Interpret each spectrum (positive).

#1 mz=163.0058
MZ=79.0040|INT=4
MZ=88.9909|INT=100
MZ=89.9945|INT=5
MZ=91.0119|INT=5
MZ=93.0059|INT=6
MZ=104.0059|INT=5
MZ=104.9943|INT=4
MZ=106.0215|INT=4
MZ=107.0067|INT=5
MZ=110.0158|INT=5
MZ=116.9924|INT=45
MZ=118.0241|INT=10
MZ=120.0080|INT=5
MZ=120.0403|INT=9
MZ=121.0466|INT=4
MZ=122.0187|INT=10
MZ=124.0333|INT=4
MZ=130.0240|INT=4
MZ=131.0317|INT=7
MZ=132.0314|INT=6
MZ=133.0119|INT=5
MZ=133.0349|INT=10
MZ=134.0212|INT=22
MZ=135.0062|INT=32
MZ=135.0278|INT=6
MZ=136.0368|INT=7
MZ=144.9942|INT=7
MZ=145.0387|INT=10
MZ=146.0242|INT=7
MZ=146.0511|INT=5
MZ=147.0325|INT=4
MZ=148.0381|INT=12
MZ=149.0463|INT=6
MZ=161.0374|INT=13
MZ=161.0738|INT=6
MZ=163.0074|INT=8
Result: Likely metal adduct ion. (p = 0.52). Retention time: 1.3 min.

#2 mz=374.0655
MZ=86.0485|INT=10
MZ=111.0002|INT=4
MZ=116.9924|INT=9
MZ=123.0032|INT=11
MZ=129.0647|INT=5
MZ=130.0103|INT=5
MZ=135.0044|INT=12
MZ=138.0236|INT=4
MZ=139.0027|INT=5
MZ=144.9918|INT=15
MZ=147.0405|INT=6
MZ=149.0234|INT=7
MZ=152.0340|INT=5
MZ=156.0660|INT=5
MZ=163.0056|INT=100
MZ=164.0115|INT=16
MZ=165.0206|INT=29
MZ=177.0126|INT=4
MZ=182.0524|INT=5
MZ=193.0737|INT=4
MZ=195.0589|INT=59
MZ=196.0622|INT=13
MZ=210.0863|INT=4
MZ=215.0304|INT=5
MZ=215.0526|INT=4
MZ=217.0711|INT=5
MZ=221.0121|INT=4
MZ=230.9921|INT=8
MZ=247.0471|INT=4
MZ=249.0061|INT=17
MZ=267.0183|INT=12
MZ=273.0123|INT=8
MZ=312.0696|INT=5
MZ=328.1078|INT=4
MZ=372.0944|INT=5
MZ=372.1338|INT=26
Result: Fragments with one fitting formula: 156.0660 C7H10NO3+. Formula candidates: C13H16N3O8S+ (88% of fragment height). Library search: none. Retention time: 1.4 min.

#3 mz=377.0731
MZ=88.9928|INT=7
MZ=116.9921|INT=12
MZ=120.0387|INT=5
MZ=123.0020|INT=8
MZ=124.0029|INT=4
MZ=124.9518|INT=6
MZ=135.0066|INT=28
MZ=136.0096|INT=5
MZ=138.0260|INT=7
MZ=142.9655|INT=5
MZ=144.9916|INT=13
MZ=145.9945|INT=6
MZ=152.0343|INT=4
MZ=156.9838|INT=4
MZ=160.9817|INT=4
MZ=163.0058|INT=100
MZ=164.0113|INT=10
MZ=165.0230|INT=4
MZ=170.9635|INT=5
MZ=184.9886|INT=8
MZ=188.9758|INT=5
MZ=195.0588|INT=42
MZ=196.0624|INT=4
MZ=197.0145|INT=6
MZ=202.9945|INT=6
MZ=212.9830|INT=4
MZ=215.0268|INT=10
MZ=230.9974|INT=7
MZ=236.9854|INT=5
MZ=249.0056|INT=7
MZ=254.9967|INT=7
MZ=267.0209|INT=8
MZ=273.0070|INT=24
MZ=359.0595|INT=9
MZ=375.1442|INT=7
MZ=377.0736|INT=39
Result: Formula candidates: C17H18N2O4PS+ (93% of fragment height); C18H18ClN2O3S+ (88% of fragment height). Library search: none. Retention time: 1.6 min.

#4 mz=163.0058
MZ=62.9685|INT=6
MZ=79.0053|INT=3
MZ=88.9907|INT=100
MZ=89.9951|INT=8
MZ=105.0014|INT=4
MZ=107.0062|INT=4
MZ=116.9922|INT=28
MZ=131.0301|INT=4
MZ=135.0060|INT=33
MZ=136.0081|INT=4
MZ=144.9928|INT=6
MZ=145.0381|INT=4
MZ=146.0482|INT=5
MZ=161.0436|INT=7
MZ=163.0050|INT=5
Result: Likely metal adduct ion. (p = 0.52). Retention time: 1.8 min.

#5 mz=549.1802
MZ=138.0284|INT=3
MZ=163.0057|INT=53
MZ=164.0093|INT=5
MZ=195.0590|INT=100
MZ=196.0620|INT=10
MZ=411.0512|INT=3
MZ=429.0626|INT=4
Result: Formula candidates: C26H28F3N4O4S+ (100% of fragment height). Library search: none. Retention time: 1.9 min.

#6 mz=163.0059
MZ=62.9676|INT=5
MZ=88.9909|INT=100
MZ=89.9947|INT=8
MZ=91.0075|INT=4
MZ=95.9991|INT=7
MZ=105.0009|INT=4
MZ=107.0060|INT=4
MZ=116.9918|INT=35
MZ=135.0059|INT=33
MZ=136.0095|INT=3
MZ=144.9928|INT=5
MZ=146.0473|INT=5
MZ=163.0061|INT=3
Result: Likely metal adduct ion. (p = 0.52). Retention time: 1.9 min.

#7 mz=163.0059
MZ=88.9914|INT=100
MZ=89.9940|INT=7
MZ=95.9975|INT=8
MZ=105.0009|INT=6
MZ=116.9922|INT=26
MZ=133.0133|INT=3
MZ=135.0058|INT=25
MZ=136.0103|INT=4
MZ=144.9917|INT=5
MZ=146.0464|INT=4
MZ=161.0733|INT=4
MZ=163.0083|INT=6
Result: Likely metal adduct ion. (p = 0.52). Retention time: 1.9 min.

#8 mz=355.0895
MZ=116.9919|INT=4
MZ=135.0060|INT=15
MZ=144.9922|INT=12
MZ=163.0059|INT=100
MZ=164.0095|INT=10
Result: Formula candidates: C16H14F3N2O4+ (96% of fragment height). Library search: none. Retention time: 1.9 min.

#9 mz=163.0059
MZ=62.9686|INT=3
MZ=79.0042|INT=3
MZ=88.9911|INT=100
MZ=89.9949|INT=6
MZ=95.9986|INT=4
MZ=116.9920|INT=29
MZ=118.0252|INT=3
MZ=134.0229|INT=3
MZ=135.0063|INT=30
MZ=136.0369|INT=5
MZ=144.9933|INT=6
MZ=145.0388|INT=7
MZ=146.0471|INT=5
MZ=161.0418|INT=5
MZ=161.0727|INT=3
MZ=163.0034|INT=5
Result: Likely metal adduct ion. (p = 0.52). Retention time: 1.9 min.

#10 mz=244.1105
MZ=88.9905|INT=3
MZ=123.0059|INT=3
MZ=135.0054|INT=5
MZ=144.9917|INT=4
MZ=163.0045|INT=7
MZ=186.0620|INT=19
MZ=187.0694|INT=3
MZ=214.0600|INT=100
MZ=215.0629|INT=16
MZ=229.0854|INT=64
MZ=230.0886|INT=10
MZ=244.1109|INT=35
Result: Formula candidates: C13H14N3O2+ (45% of fragment height). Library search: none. Retention time: 1.9 min.

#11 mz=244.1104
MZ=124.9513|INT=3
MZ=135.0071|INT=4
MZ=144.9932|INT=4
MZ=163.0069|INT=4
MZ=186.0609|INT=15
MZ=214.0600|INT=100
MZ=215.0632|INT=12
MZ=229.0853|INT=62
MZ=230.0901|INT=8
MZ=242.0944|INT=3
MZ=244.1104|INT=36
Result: Formula candidates: C13H14N3O2+ (41% of fragment height). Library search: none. Retention time: 2.0 min.

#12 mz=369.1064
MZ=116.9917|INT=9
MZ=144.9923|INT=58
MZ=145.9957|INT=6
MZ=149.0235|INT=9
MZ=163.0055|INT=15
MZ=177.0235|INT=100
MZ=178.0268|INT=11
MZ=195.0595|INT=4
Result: Formula candidates: C17H16F3N2O4+ (93% of fragment height). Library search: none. Retention time: 2.0 min.

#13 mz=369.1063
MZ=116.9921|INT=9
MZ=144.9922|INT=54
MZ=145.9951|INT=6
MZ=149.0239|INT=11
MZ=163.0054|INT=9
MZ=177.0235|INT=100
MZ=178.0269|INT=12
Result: Formula candidates: C17H16F3N2O4+ (97% of fragment height). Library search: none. Retention time: 2.0 min.

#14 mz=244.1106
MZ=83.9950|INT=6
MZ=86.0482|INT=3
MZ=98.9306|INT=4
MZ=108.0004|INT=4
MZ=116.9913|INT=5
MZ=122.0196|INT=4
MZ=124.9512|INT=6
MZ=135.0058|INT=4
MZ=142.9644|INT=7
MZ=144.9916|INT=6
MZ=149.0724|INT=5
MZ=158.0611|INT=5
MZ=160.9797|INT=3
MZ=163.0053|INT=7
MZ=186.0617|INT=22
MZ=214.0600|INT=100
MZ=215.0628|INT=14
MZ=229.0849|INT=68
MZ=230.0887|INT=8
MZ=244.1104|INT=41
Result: Formula candidates: C13H14N3O2+ (43% of fragment height). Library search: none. Retention time: 2.0 min.

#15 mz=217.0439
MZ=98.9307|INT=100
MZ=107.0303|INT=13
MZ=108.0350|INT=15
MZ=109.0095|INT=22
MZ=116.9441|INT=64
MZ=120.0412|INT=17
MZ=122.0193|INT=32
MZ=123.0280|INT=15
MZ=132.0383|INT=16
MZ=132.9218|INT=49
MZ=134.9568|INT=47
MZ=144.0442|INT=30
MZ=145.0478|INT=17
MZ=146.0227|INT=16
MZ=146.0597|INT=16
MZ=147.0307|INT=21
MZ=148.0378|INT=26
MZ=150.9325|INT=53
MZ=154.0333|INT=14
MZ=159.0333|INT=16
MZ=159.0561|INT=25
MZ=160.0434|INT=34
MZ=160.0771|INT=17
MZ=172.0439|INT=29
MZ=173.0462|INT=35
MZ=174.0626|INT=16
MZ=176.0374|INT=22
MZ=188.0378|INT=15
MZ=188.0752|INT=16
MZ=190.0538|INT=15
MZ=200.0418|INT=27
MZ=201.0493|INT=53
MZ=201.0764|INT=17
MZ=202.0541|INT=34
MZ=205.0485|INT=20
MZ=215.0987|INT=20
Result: Likely inorganic or metal-containing ion. This scan alone may not settle the call. (p = 0.78). Retention time: 2.1 min.

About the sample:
Source: Paenibacillus peoriae
Mass spectrometer: impact HD
Preparation in this study: Extraction with 50% methanol-water; UPLC with Kinetex 1.7 um C18 column (50x2.1 mm); Bruker Maxis Impact Q-TOF, ESI positive mode, MS/MS.
Time: day 2
Extract: 50% methanol in water
Material: ground coffee culture extract
Study: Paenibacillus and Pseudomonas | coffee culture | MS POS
